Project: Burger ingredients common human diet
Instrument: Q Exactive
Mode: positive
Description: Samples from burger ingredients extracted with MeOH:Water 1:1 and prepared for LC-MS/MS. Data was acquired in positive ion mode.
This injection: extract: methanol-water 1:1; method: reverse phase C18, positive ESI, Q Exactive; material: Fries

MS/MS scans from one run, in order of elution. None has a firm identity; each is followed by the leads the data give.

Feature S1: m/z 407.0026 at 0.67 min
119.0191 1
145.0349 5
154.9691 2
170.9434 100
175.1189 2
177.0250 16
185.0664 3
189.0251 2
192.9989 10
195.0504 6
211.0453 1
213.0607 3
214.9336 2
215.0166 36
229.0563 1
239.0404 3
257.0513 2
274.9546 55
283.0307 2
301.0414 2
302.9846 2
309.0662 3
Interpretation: Formula candidates: C18H13Cl2N2O3S+ 0.13. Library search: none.

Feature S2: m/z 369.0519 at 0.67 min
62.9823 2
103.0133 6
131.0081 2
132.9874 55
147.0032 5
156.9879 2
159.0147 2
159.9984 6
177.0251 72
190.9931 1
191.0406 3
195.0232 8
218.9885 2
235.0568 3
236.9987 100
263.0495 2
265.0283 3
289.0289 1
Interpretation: Formula candidates: C16H12F3N2O3S+ 0.08. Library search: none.

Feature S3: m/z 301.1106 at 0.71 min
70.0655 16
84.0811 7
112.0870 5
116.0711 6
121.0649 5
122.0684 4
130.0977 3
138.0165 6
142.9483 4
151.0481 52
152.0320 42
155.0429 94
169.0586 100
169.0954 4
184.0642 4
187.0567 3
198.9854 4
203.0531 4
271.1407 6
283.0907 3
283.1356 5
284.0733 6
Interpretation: Fragments with one fitting formula: 116.0711 C5H10NO2+, 112.0870 C5H10N3+, 84.0811 C5H10N+, 70.0655 C4H8N+. Commonly read as 70.0655 (proline immonium), though other structures fit. No confident formula. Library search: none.

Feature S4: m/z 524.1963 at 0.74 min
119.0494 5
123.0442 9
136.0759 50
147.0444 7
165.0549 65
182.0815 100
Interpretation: Fragments with one fitting formula: 136.0759 C8H10NO+, 123.0442 C7H7O2+. Commonly read as 136.0759 (tyrosine immonium), though other structures fit. Formula candidates: C21H34NO14+ 0.47; C19H35NNaO14+ 0.21; C25H34NO9S+ 0.15. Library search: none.

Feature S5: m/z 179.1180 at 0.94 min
69.0453 1 C3H5N2+
70.0656 1 C4H8N+
72.0811 1 C4H10N+
73.0285 1
84.0813 1 C5H10N+ (loss of C5H5NO)
95.0604 2 C5H7N2+ (loss of C5H8O)
106.0652 2 C7H8N+ (loss of C3H7NO)
109.0763 1 C6H9N2+ (loss of C4H6O)
118.0659 1 C8H8N+ (loss of C2H7NO)
128.9508 1
133.0760 2 C8H9N2+ (loss of C2H6O)
134.0603 7 C8H8NO+ (loss of C2H7N)
134.0968 1 C9H12N+ (loss of CH3NO)
136.0761 3 C8H10NO+ (loss of C2H5N)
137.0823 10
146.9976 1
151.0505 1
155.9748 1
161.0711 2
161.1075 6 C10H13N2+ (loss of H2O)
162.0547 3
179.1182 100 C10H15N2O+ precursor
Interpretation: Best ion formula, uncertain: C10H15N2O+. (p = 0.87)

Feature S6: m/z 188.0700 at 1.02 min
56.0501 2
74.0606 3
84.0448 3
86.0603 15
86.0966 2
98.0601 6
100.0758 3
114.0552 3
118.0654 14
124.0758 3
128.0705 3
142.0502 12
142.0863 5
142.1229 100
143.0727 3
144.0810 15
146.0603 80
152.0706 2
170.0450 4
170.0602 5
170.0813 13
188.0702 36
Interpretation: Neutral losses: C2H2O to 146.0603, CO2 to 144.0810. Fragments with one fitting formula: 144.0810 C10H10N+, 118.0654 C8H8N+, 98.0601 C5H8NO+, 86.0603 C4H8NO+. No confident formula. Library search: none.

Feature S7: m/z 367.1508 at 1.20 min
85.0287 11 C4H5O2+
130.0657 23 C9H8N+
132.0813 12 C9H10N+
144.0813 32 C10H10N+
146.0605 30 C9H8NO+
156.0813 34 C11H10N+
168.0812 11 C12H10N+
186.0911 8 C12H12NO+
188.0708 95 C11H10NO2+
202.0860 19 C12H12NO2+
205.0979 13 C11H13N2O2+
217.0986 8 C12H13N2O2+
218.0670 17 C8H12NO6+
229.0975 100 C13H13N2O2+
230.0838 14 C16H10N2+•
258.1131 22 C15H16NO3+
271.1085 16 C15H15N2O3+ (loss of C2H8O4)
276.1234 27 C15H18NO4+ (loss of C2H5NO3)
331.1295 19 C17H19N2O5+ (loss of 2 H2O)
332.1133 41 C17H18NO6+ (loss of H2O + NH3)
349.1398 65 C17H21N2O6+ (loss of H2O)
367.1476 13 C17H23N2O7+ precursor
Interpretation: Likely 1-beta-D-Glucopyranosyl-L-tryptophan, NC(Cc1cn(C2OC(CO)C(O)C(O)C2O)c2ccccc12)C(=O)O or a close isomer (C17H22N2O7, [M+H]+). (p = 0.86).
Chance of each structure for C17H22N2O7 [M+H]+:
Tryptophan 2-C-mannoside, NC(Cc1c(C2OC(CO)C(O)C(O)C2O)[nH]c2ccccc12)C(=O)O, p=0.30
1-beta-D-Glucopyranosyl-L-tryptophan, NC(Cc1cn(C2OC(CO)C(O)C(O)C2O)c2ccccc12)C(=O)O, p=0.22
O=C(O)C1Cc2c([nH]c3ccccc23)C(C(O)C(O)C(O)C(O)CO)N1, p=0.03
other, p=0.45

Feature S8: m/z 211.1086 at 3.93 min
82.0654 12 C5H8N+
86.0967 1
87.0443 10 C4H7O2+
128.9509 5
132.0811 1
137.1075 4 C8H13N2+ (loss of C2H2O3)
146.9617 1
150.0916 100 C9H12NO+ (loss of CH3NO2)
168.1022 47 C9H14NO2+ (loss of HNCO)
175.1232 2
176.0709 11 C10H10NO2+ (loss of H2O + NH3)
193.1342 8
194.0817 6 C10H12NO3+ (loss of NH3)
211.1087 11 C10H15N2O3+ precursor
Interpretation: C10H15N2O3+; most likely C10H14N2O3 as [M+H]+. No structure assigned. (p = 0.85)

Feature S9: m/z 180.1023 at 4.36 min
56.9654 71
69.0340 10 C4H5O+
71.0495 6 C4H7O+
86.0603 4 C4H8NO+ (loss of C6H6O)
95.0492 4 C6H7O+ (loss of C4H7NO)
97.9915 39
110.0603 2
112.0759 44 C6H10NO+ (loss of C4H4O)
113.9642 1
116.0021 16
120.0809 10 C8H10N+ (loss of C2H4O2)
134.0131 1
134.0967 4 C9H12N+ (loss of CH2O2)
138.0915 20 C8H12NO+ (loss of C2H2O)
152.1074 1
162.0916 100 C10H12NO+ (loss of H2O)
180.1022 47 C10H14NO2+ precursor
Interpretation: C10H14NO2+; most likely C10H13NO2 as [M+H]+. No structure assigned. (p = 0.90)

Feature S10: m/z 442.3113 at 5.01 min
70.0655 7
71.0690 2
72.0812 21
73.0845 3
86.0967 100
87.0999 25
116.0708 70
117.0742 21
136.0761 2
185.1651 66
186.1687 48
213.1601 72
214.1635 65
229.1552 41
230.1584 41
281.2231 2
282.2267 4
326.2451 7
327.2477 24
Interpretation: Best ion formula, uncertain: C22H41N4O5+. What was isolated is the M+1 isotope of that ion. (p = 0.66)

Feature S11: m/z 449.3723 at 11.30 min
53.8986 2
66.9173 3
126.0528 49 C4H9NNaO2+
193.8862 3
307.0751 3
324.3267 16 C21H42NO+
346.3083 31 C21H41NNaO+
391.3666 43 C23H48N2NaO+ (loss of C2H2O2)
449.3725 100 C25H50N2NaO3+ precursor
Interpretation: Tentatively carboxymethyl-dimethyl-[3-(octadecanoylamino)propyl]azanium, CCCCCCCCCCCCCCCCCC(=O)NCCC[N+](C)(C)CC(=O)[O-] or a related isomer (C25H50N2O3, [M+Na]+). (p = 0.58).
Chance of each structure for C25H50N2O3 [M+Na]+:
carboxymethyl-dimethyl-[3-(octadecanoylamino)propyl]azanium, CCCCCCCCCCCCCCCCCC(=O)NCCC[N+](C)(C)CC(=O)[O-], p=0.58
other, p=0.42

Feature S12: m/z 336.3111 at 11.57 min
57.0705 31 C4H9+
64.9780 2
71.0860 27 C5H11+
73.0651 3
85.1014 19 C6H13+
87.0439 1
89.0599 100
90.9768 9
97.1014 3
99.1168 2
107.0707 6 C4H11O3+
111.1170 1
113.1330 1
133.0862 32
151.0968 70 C6H15O4+
158.9643 5
162.0476 1
201.1401 1
226.9514 3
257.2479 2
319.2847 32 C18H39O4+ (loss of NH3)
Interpretation: Likely Triethylene Glycol Monododecyl Ether, CCCCCCCCCCCCOCCOCCOCCO or a close isomer (C18H38O4, [M+NH4]+). Likely class: Organooxygen compounds. (p = 0.70).
Chance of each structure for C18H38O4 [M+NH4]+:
Triethylene Glycol Monododecyl Ether, CCCCCCCCCCCCOCCOCCOCCO, p=0.70
2-[2-[2-(10-methylundecoxy)ethoxy]ethoxy]ethanol, CC(C)CCCCCCCCCOCCOCCOCCO, p=0.06
2-[2-[2-(3-methylundecoxy)ethoxy]ethoxy]ethanol, CCCCCCCCC(C)CCOCCOCCOCCO, p=0.05
2-[2-[2-(9-methylundecoxy)ethoxy]ethoxy]ethanol, CCC(C)CCCCCCCCOCCOCCOCCO, p=0.04
2-[2-[2-(5-methylundecoxy)ethoxy]ethoxy]ethanol, CCCCCCC(C)CCCCOCCOCCOCCO, p=0.03
other, p=0.12
